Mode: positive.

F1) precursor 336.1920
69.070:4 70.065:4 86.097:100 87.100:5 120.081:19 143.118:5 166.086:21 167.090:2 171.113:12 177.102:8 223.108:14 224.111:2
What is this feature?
Tentatively Ile-Gly-Phe, CCC(C)C(N)C(=O)NCC(=O)NC(Cc1ccccc1)C(=O)O or a related isomer (C17H25N3O4, [M+H]+). Likely class: Polypeptides. Retention 2.6 min.
Peak assignments: 69.070 = C5H9+ | 86.097 = C5H12N+ | 120.081 = C8H10N+ | 143.118 = C7H15N2O+ | 166.086 = C9H12NO2+ | 171.113 = C8H15N2O2+ | 177.102 = C10H13N2O+ | 223.108 = C11H15N2O3+
Possible structures for C17H25N3O4 [M+H]+ (probability): Ile-Gly-Phe, CCC(C)C(N)C(=O)NCC(=O)NC(Cc1ccccc1)C(=O)O (61%) | Leu-Gly-Phe, CC(C)CC(N)C(=O)NCC(=O)NC(Cc1ccccc1)C(=O)O (15%) | something else (24%)

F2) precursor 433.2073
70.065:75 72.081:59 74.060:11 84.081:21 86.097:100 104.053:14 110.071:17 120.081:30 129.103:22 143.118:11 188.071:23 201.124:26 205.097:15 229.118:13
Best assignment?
Tentatively CC(C)C(N)C(=O)NC(CCC(=O)O)C(=O)NC(Cc1c[nH]c2ccccc12)C(=O)O or a related isomer (C21H28N4O6, [M+H]+). Likely class: Polypeptides. Retention 2.7 min.
Peak assignments: 70.065 = C4H8N+ | 72.081 = C4H10N+ | 74.060 = C3H8NO+ | 84.081 = C5H10N+ | 86.097 = C5H12N+ | 110.071 = C5H8N3+ | 120.081 = C8H10N+ | 129.103 = C6H13N2O+ | 143.118 = C7H15N2O+ | 188.071 = C11H10NO2+ | 201.124 = C9H17N2O3+ | 205.097 = C11H13N2O2+ | 229.118 = C10H17N2O4+
Possible structures for C21H28N4O6 [M+H]+ (probability): CC(C)C(N)C(=O)NC(CCC(=O)O)C(=O)NC(Cc1c[nH]c2ccccc12)C(=O)O (34%) | CC(C)C(NC(=O)C(N)CCC(=O)O)C(=O)NC(Cc1c[nH]c2ccccc12)C(=O)O (7%) | something else (59%)

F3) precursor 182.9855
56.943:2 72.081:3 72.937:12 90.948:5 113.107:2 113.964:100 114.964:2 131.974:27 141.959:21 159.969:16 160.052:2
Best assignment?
Reads as inorganic or metal-containing ion. Retention 2.8 min.

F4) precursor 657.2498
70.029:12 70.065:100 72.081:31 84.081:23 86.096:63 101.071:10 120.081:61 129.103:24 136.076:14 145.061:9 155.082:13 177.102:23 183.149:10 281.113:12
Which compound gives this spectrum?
Small ions: 155.082 C7H11N2O2+, 145.061 C5H9N2O3+, 136.076 C8H10NO+, 129.103 C6H13N2O+, 120.081 C8H10N+, 101.071 C4H9N2O+, 86.096 C5H12N+, 84.081 C5H10N+, 72.081 C4H10N+, 70.065 C4H8N+, 70.029 C3H4NO+. Often a marker: 120.081 (phenylalanine immonium), 86.096 (leucine or isoleucine immonium), 84.081 (lysine or pipecolate immonium); isomers are possible. Formula candidates: C29H41N2O15+ (100% of fragment height). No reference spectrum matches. Retention 2.7 min.

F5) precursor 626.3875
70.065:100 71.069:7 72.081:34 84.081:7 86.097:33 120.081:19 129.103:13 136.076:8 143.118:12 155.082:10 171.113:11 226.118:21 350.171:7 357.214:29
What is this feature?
Best ion formula, uncertain: C29H52N7O8+. Retention 2.8 min.
Peak assignments: 70.065 = C4H8N+ | 72.081 = C4H10N+ | 84.081 = C5H10N+ | 86.097 = C5H12N+ | 120.081 = C8H10N+ | 129.103 = C6H13N2O+ | 136.076 = C8H10NO+ | 143.118 = C7H15N2O+ | 155.082 = C7H11N2O2+ | 171.113 = C8H15N2O2+ | 226.118 = C10H16N3O3+ | 350.171 = C17H24N3O5+ | 357.214 = C16H29N4O5+

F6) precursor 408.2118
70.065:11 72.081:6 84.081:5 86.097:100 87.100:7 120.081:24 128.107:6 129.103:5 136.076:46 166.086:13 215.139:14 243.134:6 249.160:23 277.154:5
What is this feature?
Tentatively Glu-Ile-Phe, CCC(C)C(NC(=O)C(N)CCC(=O)O)C(=O)NC(Cc1ccccc1)C(=O)O or a related isomer (C20H29N3O6, [M+H]+). Likely class: Polypeptides. Retention 2.8 min.
Peak assignments: 70.065 = C4H8N+ | 72.081 = C4H10N+ | 84.081 = C5H10N+ | 86.097 = C5H12N+ | 120.081 = C8H10N+ | 128.107 = C7H14NO+ | 129.103 = C6H13N2O+ | 136.076 = C8H10NO+ | 166.086 = C9H12NO2+ | 215.139 = C10H19N2O3+ | 243.134 = C11H19N2O4+ | 249.160 = C14H21N2O2+ | 277.154 = C15H21N2O3+
Possible structures for C20H29N3O6 [M+H]+ (probability): Glu-Phe-Ile, CCC(C)C(NC(=O)C(Cc1ccccc1)NC(=O)C(N)CCC(=O)O)C(=O)O (10%) | Glu-Ile-Phe, CCC(C)C(NC(=O)C(N)CCC(=O)O)C(=O)NC(Cc1ccccc1)C(=O)O (7%) | something else (83%)

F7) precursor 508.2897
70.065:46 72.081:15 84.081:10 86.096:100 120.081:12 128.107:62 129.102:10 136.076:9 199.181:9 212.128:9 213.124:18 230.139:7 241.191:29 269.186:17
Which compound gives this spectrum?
Best ion formula, uncertain: C22H42N3O10+. This ion alone may not settle the call. Retention 2.7 min.
Peak assignments: 70.065 = C4H8N+ | 72.081 = C4H10N+ | 84.081 = C5H10N+ | 86.096 = C5H12N+ | 120.081 = C8H10N+ | 128.107 = C7H14NO+ | 129.102 = C6H13N2O+ | 136.076 = C8H10NO+ | 199.181 = C11H23N2O+ | 212.128 = C11H18NO3+ | 213.124 = C10H17N2O3+ | 230.139 = C11H20NO4+ | 241.191 = C13H25N2O2+ | 269.186 = C14H25N2O3+

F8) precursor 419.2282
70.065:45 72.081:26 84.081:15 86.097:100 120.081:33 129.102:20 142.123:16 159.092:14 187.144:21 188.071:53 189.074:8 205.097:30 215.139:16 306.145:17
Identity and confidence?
Tentatively CCC(C)C(N)C(=O)NC(C(=O)NC(Cc1c[nH]c2ccccc12)C(=O)O)C(C)O or a related isomer (C21H30N4O5, [M+H]+). Likely class: Polypeptides. Retention 2.8 min.
Peak assignments: 70.065 = C4H8N+ | 72.081 = C4H10N+ | 84.081 = C5H10N+ | 86.097 = C5H12N+ | 120.081 = C8H10N+ | 129.102 = C6H13N2O+ | 142.123 = C8H16NO+ | 159.092 = C10H11N2+ | 187.144 = C9H19N2O2+ | 188.071 = C11H10NO2+ | 205.097 = C11H13N2O2+ | 215.139 = C10H19N2O3+ | 306.145 = C15H20N3O4+
Possible structures for C21H30N4O5 [M+H]+ (probability): CCC(C)C(N)C(=O)NC(C(=O)NC(Cc1c[nH]c2ccccc12)C(=O)O)C(C)O (34%) | CCC(C)C(NC(=O)C(N)C(C)O)C(=O)NC(Cc1c[nH]c2ccccc12)C(=O)O (3%) | something else (63%)

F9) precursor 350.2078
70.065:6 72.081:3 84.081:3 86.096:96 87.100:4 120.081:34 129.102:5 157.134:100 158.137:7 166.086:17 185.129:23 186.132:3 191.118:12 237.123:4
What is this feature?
C18H28N3O4+; most likely C18H27N3O4 as [M+H]+. No structure assigned. Likely class: Polypeptides. Retention 2.7 min.
Peak assignments: 70.065 = C4H8N+ | 86.096 = C5H12N+ | 120.081 = C8H10N+ | 129.102 = C6H13N2O+ | 157.134 = C8H17N2O+ | 166.086 = C9H12NO2+ | 185.129 = C9H17N2O2+ | 191.118 = C11H15N2O+
Possible structures for C18H27N3O4 [M+H]+ (probability): Ala-Ile-Phe, CCC(C)C(NC(=O)C(C)N)C(=O)NC(Cc1ccccc1)C(=O)O (8%) | Leu-Ala-Phe, CC(C)CC(N)C(=O)NC(C)C(=O)NC(Cc1ccccc1)C(=O)O (5%) | something else (87%)

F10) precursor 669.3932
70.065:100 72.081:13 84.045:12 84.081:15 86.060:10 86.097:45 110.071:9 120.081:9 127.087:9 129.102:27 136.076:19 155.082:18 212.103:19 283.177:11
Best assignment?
Small ions: 136.076 C8H10NO+, 129.102 C6H13N2O+, 127.087 C6H11N2O+, 120.081 C8H10N+, 110.071 C5H8N3+, 86.097 C5H12N+, 86.060 C4H8NO+, 84.081 C5H10N+, 84.045 C4H6NO+, 72.081 C4H10N+, 70.065 C4H8N+. Often a marker: 136.076 (tyrosine immonium), 86.097 (leucine or isoleucine immonium), 70.065 (proline immonium); isomers are possible. No confident formula. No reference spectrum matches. Retention 2.7 min.

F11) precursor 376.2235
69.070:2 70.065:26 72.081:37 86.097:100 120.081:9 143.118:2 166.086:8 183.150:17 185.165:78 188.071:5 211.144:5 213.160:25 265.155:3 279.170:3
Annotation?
C20H30N3O4+; most likely C20H29N3O4 as [M+H]+. No structure assigned. Retention 2.8 min.
Peak assignments: 70.065 = C4H8N+ | 72.081 = C4H10N+ | 86.097 = C5H12N+ | 120.081 = C8H10N+ | 166.086 = C9H12NO2+ | 183.150 = C10H19N2O+ | 185.165 = C10H21N2O+ | 188.071 = C11H10NO2+ | 211.144 = C11H19N2O2+ | 213.160 = C11H21N2O2+

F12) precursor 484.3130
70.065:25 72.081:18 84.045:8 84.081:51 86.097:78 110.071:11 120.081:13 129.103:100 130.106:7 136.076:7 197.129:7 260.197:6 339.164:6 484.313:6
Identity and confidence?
C23H42N5O6+; most likely C23H41N5O6 as [M+H]+. No structure assigned. Retention 2.8 min.
Peak assignments: 70.065 = C4H8N+ | 72.081 = C4H10N+ | 84.045 = C4H6NO+ | 84.081 = C5H10N+ | 86.097 = C5H12N+ | 110.071 = C5H8N3+ | 120.081 = C8H10N+ | 129.103 = C6H13N2O+ | 136.076 = C8H10NO+ | 197.129 = C10H17N2O2+ | 260.197 = C12H26N3O3+ | 484.313 = C23H42N5O6+ precursor

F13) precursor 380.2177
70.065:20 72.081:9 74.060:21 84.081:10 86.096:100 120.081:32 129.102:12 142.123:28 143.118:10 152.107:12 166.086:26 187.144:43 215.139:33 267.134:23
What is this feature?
Tentatively Ile-Thr-Phe, CCC(C)C(N)C(=O)NC(C(=O)NC(Cc1ccccc1)C(=O)O)C(C)O or a related isomer (C19H29N3O5, [M+H]+). Likely class: Polypeptides. Retention 2.7 min.
Peak assignments: 70.065 = C4H8N+ | 72.081 = C4H10N+ | 74.060 = C3H8NO+ | 84.081 = C5H10N+ | 86.096 = C5H12N+ | 120.081 = C8H10N+ | 129.102 = C6H13N2O+ | 142.123 = C8H16NO+ | 143.118 = C7H15N2O+ | 152.107 = C9H14NO+ | 166.086 = C9H12NO2+ | 187.144 = C9H19N2O2+ | 215.139 = C10H19N2O3+ | 267.134 = C13H19N2O4+
Possible structures for C19H29N3O5 [M+H]+ (probability): Ile-Thr-Phe, CCC(C)C(N)C(=O)NC(C(=O)NC(Cc1ccccc1)C(=O)O)C(C)O (56%) | Leu-Thr-Phe, CC(C)CC(N)C(=O)NC(C(=O)NC(Cc1ccccc1)C(=O)O)C(C)O (8%) | something else (36%)

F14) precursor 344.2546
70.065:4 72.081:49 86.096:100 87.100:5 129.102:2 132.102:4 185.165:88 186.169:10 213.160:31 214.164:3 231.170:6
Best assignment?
Tentatively Val-Leu-Ile, CCC(C)C(NC(=O)C(CC(C)C)NC(=O)C(N)C(C)C)C(=O)O or a related isomer (C17H33N3O4, [M+H]+). Likely class: Polypeptides. Retention 2.7 min.
Peak assignments: 72.081 = C4H10N+ | 86.096 = C5H12N+ | 185.165 = C10H21N2O+ | 213.160 = C11H21N2O2+ | 231.170 = C11H23N2O3+
Possible structures for C17H33N3O4 [M+H]+ (probability): Val-Ile-Ile, CCC(C)C(NC(=O)C(NC(=O)C(N)C(C)C)C(C)CC)C(=O)O (6%) | Val-Ile-Leu, CCC(C)C(NC(=O)C(N)C(C)C)C(=O)NC(CC(C)C)C(=O)O (4%) | Val-Leu-Ile, CCC(C)C(NC(=O)C(CC(C)C)NC(=O)C(N)C(C)C)C(=O)O (3%) | something else (87%)

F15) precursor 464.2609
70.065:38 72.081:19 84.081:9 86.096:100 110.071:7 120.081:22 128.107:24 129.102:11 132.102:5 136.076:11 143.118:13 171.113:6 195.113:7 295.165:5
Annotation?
Small ions: 143.118 C7H15N2O+, 136.076 C8H10NO+, 132.102 C6H14NO2+, 129.102 C6H13N2O+, 128.107 C7H14NO+, 120.081 C8H10N+, 110.071 C5H8N3+, 86.096 C5H12N+, 84.081 C5H10N+, 72.081 C4H10N+, 70.065 C4H8N+. Often a marker: 120.081 (phenylalanine immonium), 86.096 (leucine or isoleucine immonium), 70.065 (proline immonium); isomers are possible. Formula candidates: C20H38N3O9+ (94% of fragment height). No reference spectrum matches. Retention 2.7 min.

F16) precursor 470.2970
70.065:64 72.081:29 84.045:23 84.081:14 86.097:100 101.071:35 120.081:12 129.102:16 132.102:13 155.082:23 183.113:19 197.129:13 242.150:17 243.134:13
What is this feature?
C22H40N5O6+; most likely C22H39N5O6 as [M+H]+. No structure assigned. Retention 2.8 min.
Peak assignments: 70.065 = C4H8N+ | 72.081 = C4H10N+ | 84.045 = C4H6NO+ | 84.081 = C5H10N+ | 86.097 = C5H12N+ | 101.071 = C4H9N2O+ | 120.081 = C8H10N+ | 129.102 = C6H13N2O+ | 132.102 = C6H14NO2+ | 155.082 = C7H11N2O2+ | 183.113 = C9H15N2O2+ | 197.129 = C10H17N2O2+ | 242.150 = C11H20N3O3+ | 243.134 = C11H19N2O4+

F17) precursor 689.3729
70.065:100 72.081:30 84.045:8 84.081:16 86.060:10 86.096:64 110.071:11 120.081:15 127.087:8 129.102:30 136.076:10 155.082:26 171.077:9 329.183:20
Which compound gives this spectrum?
Small ions: 171.077 C7H11N2O3+, 155.082 C7H11N2O2+, 136.076 C8H10NO+, 129.102 C6H13N2O+, 127.087 C6H11N2O+, 120.081 C8H10N+, 110.071 C5H8N3+, 86.096 C5H12N+, 86.060 C4H8NO+, 84.081 C5H10N+, 84.045 C4H6NO+, 72.081 C4H10N+, 70.065 C4H8N+. Often a marker: 120.081 (phenylalanine immonium), 86.096 (leucine or isoleucine immonium), 84.081 (lysine or pipecolate immonium); isomers are possible. No confident formula. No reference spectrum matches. Retention 2.8 min.

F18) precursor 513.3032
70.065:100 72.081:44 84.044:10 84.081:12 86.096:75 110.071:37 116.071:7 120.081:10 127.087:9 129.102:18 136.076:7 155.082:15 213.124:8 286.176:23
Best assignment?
Best ion formula, uncertain: C23H41N6O7+. This ion alone may not settle the call. Retention 2.7 min.
Peak assignments: 70.065 = C4H8N+ | 72.081 = C4H10N+ | 84.044 = C4H6NO+ | 84.081 = C5H10N+ | 86.096 = C5H12N+ | 110.071 = C5H8N3+ | 116.071 = C5H10NO2+ | 120.081 = C8H10N+ | 127.087 = C6H11N2O+ | 129.102 = C6H13N2O+ | 136.076 = C8H10NO+ | 155.082 = C7H11N2O2+ | 213.124 = C10H17N2O3+ | 286.176 = C13H24N3O4+

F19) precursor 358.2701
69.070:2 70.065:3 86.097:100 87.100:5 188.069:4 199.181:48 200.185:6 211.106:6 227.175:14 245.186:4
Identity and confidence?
C18H36N3O4+; most likely C18H35N3O4 as [M+H]+. No structure assigned. Retention 2.8 min.
Peak assignments: 86.097 = C5H12N+ | 199.181 = C11H23N2O+ | 227.175 = C12H23N2O2+
Possible structures for C18H35N3O4 [M+H]+ (probability): Leu-leu-leu, CC(C)CC(N)C(=O)NC(CC(C)C)C(=O)NC(CC(C)C)C(=O)O (15%) | Ile-Ile-Ile, CCC(C)C(N)C(=O)NC(C(=O)NC(C(=O)O)C(C)CC)C(C)CC (4%) | something else (81%)

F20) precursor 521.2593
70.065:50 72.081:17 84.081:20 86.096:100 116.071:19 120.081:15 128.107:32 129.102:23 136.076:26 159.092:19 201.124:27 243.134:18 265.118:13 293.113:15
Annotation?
C25H37N4O8+; most likely C25H36N4O8 as [M+H]+. No structure assigned. This scan alone may not settle the call. Retention 2.7 min.
Peak assignments: 70.065 = C4H8N+ | 72.081 = C4H10N+ | 84.081 = C5H10N+ | 86.096 = C5H12N+ | 116.071 = C5H10NO2+ | 120.081 = C8H10N+ | 128.107 = C7H14NO+ | 129.102 = C6H13N2O+ | 136.076 = C8H10NO+ | 159.092 = C10H11N2+ | 201.124 = C9H17N2O3+ | 243.134 = C11H19N2O4+ | 265.118 = C13H17N2O4+ | 293.113 = C14H17N2O5+
Possible structures for C25H36N4O8 [M+H]+ (probability): CCC(C)C(NC(=O)C(CCC(=O)O)NC(=O)C(N)Cc1ccc(O)cc1)C(=O)N1CCCC1C(=O)O (in silico) (6%) | CC(C)CC(NC(=O)C(CCC(=O)O)NC(=O)C(N)Cc1ccc(O)cc1)C(=O)N1CCCC1C(=O)O (in silico) (5%) | something else (89%)

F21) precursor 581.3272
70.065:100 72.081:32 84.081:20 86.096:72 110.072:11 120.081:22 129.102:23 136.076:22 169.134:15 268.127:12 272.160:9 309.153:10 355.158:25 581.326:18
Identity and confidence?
C25H46N6NaO8+; most likely C25H46N6O8 as [M+Na]+. No structure assigned. This ion alone may not settle the call. Retention 2.8 min.
Peak assignments: 70.065 = C4H8N+ | 72.081 = C4H10N+ | 84.081 = C5H10N+ | 86.096 = C5H12N+ | 110.072 = C5H8N3+ | 120.081 = C8H10N+ | 129.102 = C6H13N2O+ | 136.076 = C8H10NO+ | 169.134 = C9H17N2O+ | 581.326 = C25H46N6NaO8+ precursor

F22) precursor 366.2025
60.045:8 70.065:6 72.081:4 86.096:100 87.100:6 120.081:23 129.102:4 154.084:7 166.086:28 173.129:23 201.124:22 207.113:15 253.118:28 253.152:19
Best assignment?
Tentatively Ile-Ser-Phe, CCC(C)C(N)C(=O)NC(CO)C(=O)NC(Cc1ccccc1)C(=O)O or a related isomer (C18H27N3O5, [M+H]+). Likely class: Polypeptides. Retention 2.7 min.
Peak assignments: 60.045 = C2H6NO+ | 70.065 = C4H8N+ | 72.081 = C4H10N+ | 86.096 = C5H12N+ | 120.081 = C8H10N+ | 129.102 = C6H13N2O+ | 166.086 = C9H12NO2+ | 173.129 = C8H17N2O2+ | 201.124 = C9H17N2O3+ | 207.113 = C11H15N2O2+ | 253.118 = C12H17N2O4+
Possible structures for C18H27N3O5 [M+H]+ (probability): Ile-Ser-Phe, CCC(C)C(N)C(=O)NC(CO)C(=O)NC(Cc1ccccc1)C(=O)O (51%) | Leu-Ser-Phe, CC(C)CC(N)C(=O)NC(CO)C(=O)NC(Cc1ccccc1)C(=O)O (12%) | something else (37%)

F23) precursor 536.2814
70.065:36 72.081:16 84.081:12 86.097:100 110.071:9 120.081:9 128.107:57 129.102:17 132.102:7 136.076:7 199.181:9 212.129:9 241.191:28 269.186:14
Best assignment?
Small ions: 136.076 C8H10NO+, 132.102 C6H14NO2+, 129.102 C6H13N2O+, 128.107 C7H14NO+, 120.081 C8H10N+, 110.071 C5H8N3+, 86.097 C5H12N+, 84.081 C5H10N+, 72.081 C4H10N+, 70.065 C4H8N+. Often a marker: 86.097 (leucine or isoleucine immonium), 70.065 (proline immonium); isomers are possible. Formula candidates: C23H42N3O11+ (94% of fragment height). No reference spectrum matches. Retention 2.7 min.

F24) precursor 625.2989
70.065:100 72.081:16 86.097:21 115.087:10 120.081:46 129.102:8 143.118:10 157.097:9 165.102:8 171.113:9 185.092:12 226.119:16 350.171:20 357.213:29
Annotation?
Tentatively NC(=O)CCC(NC(=O)C(N)Cc1ccccc1)C(=O)N1CCCC1C(=O)NC(CO)C(=O)NC(Cc1ccccc1)C(=O)O or a related isomer (C31H40N6O8, [M+H]+). Likely class: Carboxylic acids and derivatives. Retention 2.8 min.
Peak assignments: 70.065 = C4H8N+ | 72.081 = C4H10N+ | 86.097 = C5H12N+ | 115.087 = C5H11N2O+ | 120.081 = C8H10N+ | 129.102 = C6H13N2O+ | 143.118 = C7H15N2O+ | 157.097 = C7H13N2O2+ | 165.102 = C9H13N2O+ | 171.113 = C8H15N2O2+ | 185.092 = C8H13N2O3+ | 226.119 = C10H16N3O3+ | 350.171 = C17H24N3O5+ | 357.213 = C16H29N4O5+
Possible structures for C31H40N6O8 [M+H]+ (probability): NC(=O)CCC(NC(=O)C(N)Cc1ccccc1)C(=O)N1CCCC1C(=O)NC(CO)C(=O)NC(Cc1ccccc1)C(=O)O (54%) | something else (46%)

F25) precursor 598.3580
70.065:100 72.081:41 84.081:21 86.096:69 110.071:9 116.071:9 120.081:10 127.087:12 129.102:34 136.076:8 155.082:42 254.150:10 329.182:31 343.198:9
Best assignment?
Small ions: 136.076 C8H10NO+, 129.102 C6H13N2O+, 120.081 C8H10N+, 116.071 C5H10NO2+, 110.071 C5H8N3+, 86.096 C5H12N+, 84.081 C5H10N+, 72.081 C4H10N+, 70.065 C4H8N+. Often a marker: 86.096 (leucine or isoleucine immonium), 84.081 (lysine or pipecolate immonium), 70.065 (proline immonium); isomers are possible. No confident formula. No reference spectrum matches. Retention 2.7 min.

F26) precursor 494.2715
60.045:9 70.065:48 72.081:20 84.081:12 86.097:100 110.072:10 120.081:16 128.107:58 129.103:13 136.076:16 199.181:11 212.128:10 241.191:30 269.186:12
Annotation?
Best ion formula, uncertain: C21H40N3O10+. Retention 2.6 min.
Peak assignments: 60.045 = C2H6NO+ | 70.065 = C4H8N+ | 72.081 = C4H10N+ | 84.081 = C5H10N+ | 86.097 = C5H12N+ | 110.072 = C5H8N3+ | 120.081 = C8H10N+ | 128.107 = C7H14NO+ | 129.103 = C6H13N2O+ | 136.076 = C8H10NO+ | 199.181 = C11H23N2O+ | 212.128 = C11H18NO3+ | 241.191 = C13H25N2O2+ | 269.186 = C14H25N2O3+

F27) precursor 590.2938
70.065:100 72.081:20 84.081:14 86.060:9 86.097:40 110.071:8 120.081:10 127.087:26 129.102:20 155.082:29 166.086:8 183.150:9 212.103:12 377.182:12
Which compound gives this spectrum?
Best ion formula, uncertain: C27H40N7O8+. Retention 2.6 min.
Peak assignments: 70.065 = C4H8N+ | 72.081 = C4H10N+ | 84.081 = C5H10N+ | 86.060 = C4H8NO+ | 86.097 = C5H12N+ | 110.071 = C5H8N3+ | 120.081 = C8H10N+ | 127.087 = C6H11N2O+ | 129.102 = C6H13N2O+ | 155.082 = C7H11N2O2+ | 166.086 = C9H12NO2+ | 183.150 = C10H19N2O+ | 212.103 = C9H14N3O3+ | 377.182 = C18H25N4O5+

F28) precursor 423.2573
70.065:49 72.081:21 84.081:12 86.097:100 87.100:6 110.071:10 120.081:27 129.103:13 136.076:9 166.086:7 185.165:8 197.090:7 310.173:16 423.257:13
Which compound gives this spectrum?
Best ion formula, uncertain: C19H36N4NaO5+. Retention 2.8 min.
Peak assignments: 70.065 = C4H8N+ | 72.081 = C4H10N+ | 84.081 = C5H10N+ | 86.097 = C5H12N+ | 110.071 = C5H8N3+ | 120.081 = C8H10N+ | 129.103 = C6H13N2O+ | 136.076 = C8H10NO+ | 166.086 = C9H12NO2+ | 185.165 = C10H21N2O+ | 197.090 = C7H14N2NaO3+ | 310.173 = C13H25N3NaO4+ | 423.257 = C19H36N4NaO5+ precursor

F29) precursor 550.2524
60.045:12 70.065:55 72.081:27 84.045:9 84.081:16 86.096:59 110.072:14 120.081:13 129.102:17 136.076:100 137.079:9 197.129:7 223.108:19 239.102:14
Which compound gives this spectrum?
C25H36N5O9+; most likely C25H35N5O9 as [M+H]+. No structure assigned. Likely class: Polypeptides. This scan alone may not settle the call. Retention 2.6 min.
Peak assignments: 60.045 = C2H6NO+ | 70.065 = C4H8N+ | 72.081 = C4H10N+ | 84.045 = C4H6NO+ | 84.081 = C5H10N+ | 86.096 = C5H12N+ | 110.072 = C5H8N3+ | 120.081 = C8H10N+ | 129.102 = C6H13N2O+ | 136.076 = C8H10NO+ | 197.129 = C10H17N2O2+ | 223.108 = C11H15N2O3+ | 239.102 = C11H15N2O4+
Possible structures for C25H35N5O9 [M+H]+ (probability): CC(C)CC(NC(=O)C1CCC(=O)N1)C(=O)NC(CO)C(=O)NC(Cc1ccc(O)cc1)C(=O)NCC(=O)O (in silico) (10%) | CCC(C)C(NC(=O)C1CCC(=O)N1)C(=O)NC(CO)C(=O)NC(Cc1ccc(O)cc1)C(=O)NCC(=O)O (in silico) (3%) | something else (87%)

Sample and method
Species: Campylobacter jejuni
Instrument: Q Exactive
Preparation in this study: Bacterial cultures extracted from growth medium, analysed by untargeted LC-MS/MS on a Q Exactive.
Sample: time: 72 h; strain: G000509875 | Campylobacter jejuni AS-84-79; material: bacterial culture; treatment: bile acids added
Data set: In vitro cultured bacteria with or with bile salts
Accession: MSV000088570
